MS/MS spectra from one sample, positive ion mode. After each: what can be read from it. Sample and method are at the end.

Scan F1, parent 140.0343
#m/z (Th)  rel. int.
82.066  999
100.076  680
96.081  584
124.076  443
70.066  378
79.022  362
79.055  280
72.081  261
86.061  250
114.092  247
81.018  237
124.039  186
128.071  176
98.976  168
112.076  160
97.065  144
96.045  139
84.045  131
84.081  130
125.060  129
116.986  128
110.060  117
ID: Tentative composition C6H6NO3+. This scan alone may not settle the call. Some main peaks are unassigned, so the spectrum may be mixed. Retention 107 s.

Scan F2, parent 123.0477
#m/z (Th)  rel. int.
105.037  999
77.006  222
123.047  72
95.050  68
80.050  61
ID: [M+H]+ of C4H10O2S; best candidate, uncertain: Thiodiglycol, OCCSCCO. Confidence 0.52. Retention 108 s.
Structure candidates for C4H10O2S [M+H]+, most likely first: Thiodiglycol, OCCSCCO, p=52% | something else, p=48%
Fragment ions: 123.047 C4H11O2S+ (precursor) | 105.037 C4H9OS+ | 77.006 C2H5OS+

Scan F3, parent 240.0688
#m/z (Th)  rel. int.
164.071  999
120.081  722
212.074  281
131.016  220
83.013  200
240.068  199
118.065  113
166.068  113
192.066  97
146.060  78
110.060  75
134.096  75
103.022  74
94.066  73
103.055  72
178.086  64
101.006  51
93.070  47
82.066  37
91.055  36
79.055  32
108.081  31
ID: Tentative composition C11H14NO3S+. Confidence 0.58. Retention 110 s.
Structure candidates for C11H13NO3S [M+H]+, most likely first: CSCCC1C(=O)OCc2ccc(C=O)n21, p=10% | something else, p=90%
Fragment ions: 240.068 C11H14NO3S+ (precursor) | 212.074 C10H14NO2S+ | 192.066 C10H10NO3+ | 178.086 C10H12NO2+ | 166.068 C9H12NS+ | 164.071 C9H10NO2+ | 146.060 C9H8NO+ | 134.096 C9H12N+ | 131.016 C5H7O2S+ | 120.081 C8H10N+ | 118.065 C8H8N+ | 110.060 C6H8NO+ | 103.055 C8H7+ | 103.022 C4H7OS+ | 101.006 C4H5OS+ | 94.066 C6H8N+ | 93.070 C7H9+ | 83.013 C4H3O2+

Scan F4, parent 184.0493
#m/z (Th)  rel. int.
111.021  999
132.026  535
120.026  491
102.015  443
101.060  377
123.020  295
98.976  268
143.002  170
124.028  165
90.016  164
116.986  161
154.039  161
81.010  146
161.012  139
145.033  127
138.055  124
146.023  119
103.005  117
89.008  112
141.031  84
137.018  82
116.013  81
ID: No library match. Formula: undetermined. Mass differences fit CH2O to 154.039, C2H4O2 to 124.028. Small ions: 138.055 C7H8NO2+. Retention 111 s.

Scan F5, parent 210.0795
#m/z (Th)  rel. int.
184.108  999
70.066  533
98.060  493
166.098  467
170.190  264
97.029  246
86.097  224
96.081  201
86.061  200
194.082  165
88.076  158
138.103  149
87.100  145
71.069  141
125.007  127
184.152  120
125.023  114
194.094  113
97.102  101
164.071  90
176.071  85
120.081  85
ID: Tentative composition C7H16NO4S+. Some main peaks are unassigned, so the spectrum may be mixed. Retention 113 s.

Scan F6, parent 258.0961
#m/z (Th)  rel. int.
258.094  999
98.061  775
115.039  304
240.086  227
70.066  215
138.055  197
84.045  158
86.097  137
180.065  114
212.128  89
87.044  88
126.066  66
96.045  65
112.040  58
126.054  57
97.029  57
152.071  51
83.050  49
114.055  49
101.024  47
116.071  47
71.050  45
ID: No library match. Ranked ion formulas (unconfirmed): C10H13N5NaO2+ (score 0.17, explains 83%). Mass differences fit H2O to 240.086. Small ions: 152.071 C8H10NO2+, 138.055 C7H8NO2+, 126.066 C5H8N3O+, 116.071 C5H10NO2+, 115.039 C5H7O3+, 114.055 C5H8NO2+, 112.040 C5H6NO2+, 101.024 C4H5O3+, 98.061 C5H8NO+, 97.029 C5H5O2+, 96.045 C5H6NO+, 87.044 C4H7O2+, 86.097 C5H12N+, 83.050 C5H7O+. Possible markers: 86.097 (leucine or isoleucine immonium). Retention 113 s.

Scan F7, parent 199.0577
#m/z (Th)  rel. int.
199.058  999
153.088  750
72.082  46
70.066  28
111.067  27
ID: Composition C7H12NaO5+; not identified further. Another ion of the same compound would help confirm this. Retention 117 s.

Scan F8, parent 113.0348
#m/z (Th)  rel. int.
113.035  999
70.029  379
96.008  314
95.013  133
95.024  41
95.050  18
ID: Likely Uracil, O=c1cc[nH]c(=O)[nH]1 (C4H4N2O2, [M+H]+). Confidence 0.79. Retention 117 s.
Structure candidates for C4H4N2O2 [M+H]+, most likely first: Uracil, O=c1cc[nH]c(=O)[nH]1, p=79% | something else, p=21%
Fragment ions: 113.035 C4H5N2O2+ (precursor) | 96.008 C4H2NO2+ | 95.024 C4H3N2O+ | 70.029 C3H4NO+

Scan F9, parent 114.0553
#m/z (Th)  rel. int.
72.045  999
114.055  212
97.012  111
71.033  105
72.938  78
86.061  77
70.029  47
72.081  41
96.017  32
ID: C5H8NO2+; most likely C5H7NO2 as [M+H]+. No structure assigned. Confidence 0.75. Retention 124 s.
Fragment ions: 114.055 C5H8NO2+ (precursor) | 86.061 C4H8NO+ | 72.045 C3H6NO+ | 70.029 C3H4NO+

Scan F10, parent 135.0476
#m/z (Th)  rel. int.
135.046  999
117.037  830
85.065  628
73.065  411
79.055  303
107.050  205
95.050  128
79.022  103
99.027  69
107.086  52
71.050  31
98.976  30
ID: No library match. Ranked ion formulas (unconfirmed): C5H11O2S+ (score 0.80, explains 56%). If right, neutral C5H10O2S, [M+H]+. If C5H11O2S+: main product ions: 117.037 C5H9OS+, 99.027 C5H7S+, 85.065 C5H9O+, 79.022 C2H7OS+, 73.065 C4H9O+. Mass differences fit H2O to 117.037. Retention 125 s.

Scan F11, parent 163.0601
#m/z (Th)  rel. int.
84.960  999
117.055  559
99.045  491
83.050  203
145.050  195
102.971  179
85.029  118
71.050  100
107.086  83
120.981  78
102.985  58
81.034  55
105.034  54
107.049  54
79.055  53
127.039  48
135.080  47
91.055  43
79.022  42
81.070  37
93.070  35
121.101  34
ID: Composition C6H11O5+; not identified further. Confidence 1.00. Retention 126 s.
Fragment ions: 145.050 C6H9O4+ | 127.039 C6H7O3+ | 117.055 C5H9O3+ | 99.045 C5H7O2+ | 85.029 C4H5O2+ | 83.050 C5H7O+ | 81.034 C5H5O+ | 71.050 C4H7O+

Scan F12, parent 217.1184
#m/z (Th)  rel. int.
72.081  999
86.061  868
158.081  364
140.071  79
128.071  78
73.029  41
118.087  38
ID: C9H17N2O4+; most likely C9H16N2O4 as [M+H]+. No structure assigned. Class: Carboxylic acids and derivatives. Confidence 0.87. Retention 127 s.
Structure candidates for C9H16N2O4 [M+H]+, most likely first: CC(=O)NCCCC(=O)NC(C)C(=O)O (in silico), p=16% | something else, p=84%
Fragment ions: 158.081 C7H12NO3+ | 140.071 C7H10NO2+ | 128.071 C6H10NO2+ | 86.061 C4H8NO+ | 73.029 C3H5O2+ | 72.081 C4H10N+

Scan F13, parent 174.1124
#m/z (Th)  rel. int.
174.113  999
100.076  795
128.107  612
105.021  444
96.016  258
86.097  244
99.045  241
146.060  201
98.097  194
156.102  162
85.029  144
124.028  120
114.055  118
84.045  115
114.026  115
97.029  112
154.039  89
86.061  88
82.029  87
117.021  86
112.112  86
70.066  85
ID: C8H16NO3+; most likely C8H15NO3 as [M+H]+. No structure assigned. Confidence 0.89. Retention 127 s.
Fragment ions: 174.113 C8H16NO3+ (precursor) | 156.102 C8H14NO2+ | 128.107 C7H14NO+ | 114.055 C5H8NO2+ | 112.112 C7H14N+ | 100.076 C5H10NO+ | 99.045 C5H7O2+ | 98.097 C6H12N+ | 97.029 C5H5O2+ | 86.097 C5H12N+ | 86.061 C4H8NO+ | 85.029 C4H5O2+ | 84.045 C4H6NO+ | 82.029 C4H4NO+ | 70.066 C4H8N+

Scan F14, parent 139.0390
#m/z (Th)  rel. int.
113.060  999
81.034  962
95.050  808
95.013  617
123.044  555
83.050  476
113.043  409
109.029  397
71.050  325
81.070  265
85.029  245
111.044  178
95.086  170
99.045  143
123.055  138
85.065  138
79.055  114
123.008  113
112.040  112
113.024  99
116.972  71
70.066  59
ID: Composition C7H7O3+; not identified further. Confidence 1.00. Retention 129 s.
Fragment ions: 113.024 C5H5O3+ | 111.044 C6H7O2+ | 109.029 C6H5O2+ | 95.050 C6H7O+ | 95.013 C5H3O2+ | 85.029 C4H5O2+ | 83.050 C5H7O+ | 81.034 C5H5O+

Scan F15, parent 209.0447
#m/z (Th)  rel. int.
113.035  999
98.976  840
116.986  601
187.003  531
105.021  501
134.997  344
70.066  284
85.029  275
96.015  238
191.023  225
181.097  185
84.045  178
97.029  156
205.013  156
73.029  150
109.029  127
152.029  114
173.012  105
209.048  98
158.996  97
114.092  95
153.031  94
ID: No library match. Formula: undetermined. Small ions: 113.035 C4H5N2O2+, 109.029 C6H5O2+, 97.029 C5H5O2+, 85.029 C4H5O2+. Retention 133 s.

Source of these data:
Organism listed for the study: Streptomyces
Mass spectrometer: Q Exactive
Extract: methanol
Genotype: wild type
Title: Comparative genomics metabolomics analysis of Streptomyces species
